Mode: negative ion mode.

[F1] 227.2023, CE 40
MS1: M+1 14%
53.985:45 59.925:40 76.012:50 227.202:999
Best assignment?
Composition C14H27O2-; not identified further. Eluted at 326 s.

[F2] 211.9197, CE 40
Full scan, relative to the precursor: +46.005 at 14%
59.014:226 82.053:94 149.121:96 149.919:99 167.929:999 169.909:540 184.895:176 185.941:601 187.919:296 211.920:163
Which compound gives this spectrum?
Likely inorganic or metal-containing ion. (p = 0.80). Eluted at 318 s.

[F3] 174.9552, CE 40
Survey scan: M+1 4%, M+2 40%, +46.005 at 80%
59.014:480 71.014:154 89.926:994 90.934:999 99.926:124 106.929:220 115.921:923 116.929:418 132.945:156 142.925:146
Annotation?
Likely inorganic or metal-containing ion. (p = 0.80). Eluted at 307 s.

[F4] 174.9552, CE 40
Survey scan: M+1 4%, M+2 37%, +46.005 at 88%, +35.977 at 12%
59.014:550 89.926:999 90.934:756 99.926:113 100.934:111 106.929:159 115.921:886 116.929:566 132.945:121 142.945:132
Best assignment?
Likely inorganic or metal-containing ion. (p = 0.80). Eluted at 318 s.

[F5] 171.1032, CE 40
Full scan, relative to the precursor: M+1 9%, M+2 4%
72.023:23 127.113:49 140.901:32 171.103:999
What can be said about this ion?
Composition C9H15O3-; not identified further. Eluted at 326 s.

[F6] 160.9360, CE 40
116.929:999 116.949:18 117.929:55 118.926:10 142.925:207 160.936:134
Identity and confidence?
Likely inorganic or metal-containing ion. (p = 0.80). Eluted at 312 s.

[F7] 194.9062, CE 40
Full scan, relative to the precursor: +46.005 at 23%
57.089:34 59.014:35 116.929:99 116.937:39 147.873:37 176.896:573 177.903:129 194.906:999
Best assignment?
Likely inorganic or metal-containing ion. (p = 0.80). Eluted at 313 s.

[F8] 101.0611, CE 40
56.990:46 57.035:78[C3H5O-] 101.061:999[C5H9O2- (precursor)]
Which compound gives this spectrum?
Likely formula C5H10O2 ([M-H]-, ion C5H9O2-). A better scan would help confirm this. (p = 0.72) The spectrum may be mixed. Eluted at 321 s.
Possible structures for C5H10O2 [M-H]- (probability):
28% isovalerate, CC(C)CC(=O)O
7% Pivalic acid, CC(C)(C)C(=O)O
65% something else

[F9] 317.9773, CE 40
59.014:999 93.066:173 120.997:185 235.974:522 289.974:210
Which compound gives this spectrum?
Probably not a sample metabolite as such: salt cluster ion, C6H11NO8PNaK-. A better scan would help confirm this. (p = 0.93). Eluted at 314 s.

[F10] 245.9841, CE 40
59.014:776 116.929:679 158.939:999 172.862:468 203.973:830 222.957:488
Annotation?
Likely inorganic or metal-containing ion. (p = 0.80). Eluted at 319 s.

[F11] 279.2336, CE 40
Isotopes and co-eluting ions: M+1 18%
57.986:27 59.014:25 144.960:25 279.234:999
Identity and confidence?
Tentative composition C18H31O2-. Eluted at 311 s.

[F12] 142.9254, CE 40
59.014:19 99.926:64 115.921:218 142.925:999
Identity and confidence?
Tentative composition C3BrN2-. A better scan would help confirm this. Eluted at 318 s.

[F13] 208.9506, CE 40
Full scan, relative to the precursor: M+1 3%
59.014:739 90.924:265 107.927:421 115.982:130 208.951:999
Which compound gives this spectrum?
Likely inorganic or metal-containing ion. A better scan would help confirm this. (p = 0.78). Eluted at 307 s.

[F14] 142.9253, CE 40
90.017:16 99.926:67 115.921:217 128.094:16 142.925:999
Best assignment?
Tentative composition C3BrN2-. A better scan would help confirm this. Eluted at 308 s.

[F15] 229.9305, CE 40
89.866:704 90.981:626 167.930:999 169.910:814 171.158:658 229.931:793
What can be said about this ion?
Likely inorganic or metal-containing ion. (p = 0.65). Eluted at 321 s.

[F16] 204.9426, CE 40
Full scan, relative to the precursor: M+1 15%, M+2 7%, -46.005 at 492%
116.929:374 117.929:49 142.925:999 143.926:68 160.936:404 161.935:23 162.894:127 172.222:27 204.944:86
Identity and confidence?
Likely inorganic or metal-containing ion. (p = 0.80). Eluted at 324 s.

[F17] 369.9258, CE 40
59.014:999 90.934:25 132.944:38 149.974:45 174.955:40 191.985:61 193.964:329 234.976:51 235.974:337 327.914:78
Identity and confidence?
Likely inorganic or metal-containing ion. (p = 0.80). Eluted at 308 s.

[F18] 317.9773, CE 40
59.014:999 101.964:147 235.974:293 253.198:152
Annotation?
Probably not a sample metabolite as such: salt cluster ion, C6H11NO8PNaK-. A better scan would help confirm this. (p = 0.83). Eluted at 324 s.

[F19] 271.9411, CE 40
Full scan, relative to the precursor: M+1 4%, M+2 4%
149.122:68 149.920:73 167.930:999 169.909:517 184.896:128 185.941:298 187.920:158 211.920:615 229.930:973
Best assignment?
Likely inorganic or metal-containing ion. (p = 0.80). Eluted at 316 s.

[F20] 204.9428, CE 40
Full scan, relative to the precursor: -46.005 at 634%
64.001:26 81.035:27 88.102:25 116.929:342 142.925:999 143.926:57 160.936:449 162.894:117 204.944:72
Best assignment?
Likely inorganic or metal-containing ion. (p = 0.80). Eluted at 314 s.

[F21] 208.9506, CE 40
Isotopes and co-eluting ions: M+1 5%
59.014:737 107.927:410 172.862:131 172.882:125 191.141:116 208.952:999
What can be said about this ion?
Likely inorganic or metal-containing ion. A better scan would help confirm this. (p = 0.78). Eluted at 318 s.

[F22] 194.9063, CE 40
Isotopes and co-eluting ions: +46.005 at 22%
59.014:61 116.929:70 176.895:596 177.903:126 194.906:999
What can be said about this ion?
Likely inorganic or metal-containing ion. (p = 0.80). Eluted at 323 s.

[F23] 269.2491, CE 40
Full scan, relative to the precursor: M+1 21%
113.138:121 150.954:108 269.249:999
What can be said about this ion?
Tentative composition C17H33O2-. A better scan would help confirm this. Eluted at 320 s.

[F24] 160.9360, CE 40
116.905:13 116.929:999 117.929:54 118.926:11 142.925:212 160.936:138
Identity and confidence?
Likely inorganic or metal-containing ion. (p = 0.80). Eluted at 322 s.

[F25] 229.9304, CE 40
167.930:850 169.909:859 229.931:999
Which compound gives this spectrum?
Likely inorganic or metal-containing ion. A better scan would help confirm this. (p = 0.78). Eluted at 310 s.

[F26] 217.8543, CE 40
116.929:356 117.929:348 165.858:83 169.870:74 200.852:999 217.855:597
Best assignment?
Likely inorganic or metal-containing ion. (p = 0.80). Eluted at 317 s.

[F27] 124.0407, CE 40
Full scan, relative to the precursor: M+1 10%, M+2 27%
66.035:481[C4H4N-] 94.030:999[C5H4NO-] 111.887:192 124.041:820[C6H6NO2- (precursor)]
Best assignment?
Likely formula C6H7NO2 ([M-H]-, ion C6H6NO2-). (p = 0.89). Eluted at 327 s.
Possible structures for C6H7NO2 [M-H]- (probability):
13% 5-(hydroxymethyl)-1H-pyrrole-2-carbaldehyde, O=Cc1ccc(CO)[nH]1
6% 2-hydroxy-1-(1H-pyrrol-2-yl)ethanone, O=C(CO)c1ccc[nH]1 (in silico)
5% 6-(hydroxymethyl)pyridin-3-ol, OCc1ccc(O)cn1
76% something else

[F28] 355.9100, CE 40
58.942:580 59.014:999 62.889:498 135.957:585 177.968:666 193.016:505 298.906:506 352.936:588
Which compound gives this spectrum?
Likely inorganic or metal-containing ion. (p = 0.65). Eluted at 319 s.

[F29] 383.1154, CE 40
59.014:191[C2H3O2- acetate or sugar cross-ring ion] 78.959:181 134.048:999[C5H4N5- deprotonated adenine] 270.932:178
What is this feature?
[M-H]- of C14H20N6O5S, probably S-adenosylhomocysteine, Nc1ncnc2c1ncn2C1OC(CSCCC(N)C(=O)O)C(O)C1O. Likely class: 5'-deoxyribonucleosides. (p = 0.78). Eluted at 322 s.
Possible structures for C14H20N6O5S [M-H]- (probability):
78% S-adenosylhomocysteine, Nc1ncnc2c1ncn2C1OC(CSCCC(N)C(=O)O)C(O)C1O
22% something else

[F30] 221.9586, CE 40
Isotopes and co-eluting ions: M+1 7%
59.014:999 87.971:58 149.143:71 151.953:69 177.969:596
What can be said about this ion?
Precursor loses CO2 to 177.969. No confident formula. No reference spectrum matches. Eluted at 307 s.

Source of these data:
Acquired on: Thermo Q Exactive HF hybrid Orbitrap
Preparation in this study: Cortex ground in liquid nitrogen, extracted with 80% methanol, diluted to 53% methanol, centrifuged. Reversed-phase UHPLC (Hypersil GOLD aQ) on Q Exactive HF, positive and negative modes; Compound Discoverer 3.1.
Sample metadata: run type: pooled QC; chromatography: Reversed phase; Thermo Hypersil GOLD aQ (100 x 2.1mm,1.9um); material: Brain cortex
Dataset: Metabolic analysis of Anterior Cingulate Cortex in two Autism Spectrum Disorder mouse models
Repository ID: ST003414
